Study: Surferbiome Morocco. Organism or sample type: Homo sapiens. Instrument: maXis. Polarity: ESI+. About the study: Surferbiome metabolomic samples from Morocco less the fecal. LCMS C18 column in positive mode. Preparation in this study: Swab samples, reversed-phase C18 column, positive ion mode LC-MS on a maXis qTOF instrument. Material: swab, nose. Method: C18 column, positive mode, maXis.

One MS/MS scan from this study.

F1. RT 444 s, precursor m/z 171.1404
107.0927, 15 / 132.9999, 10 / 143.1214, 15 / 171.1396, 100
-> Ion formula probably C10H19O2+. Possibly formed in the source.
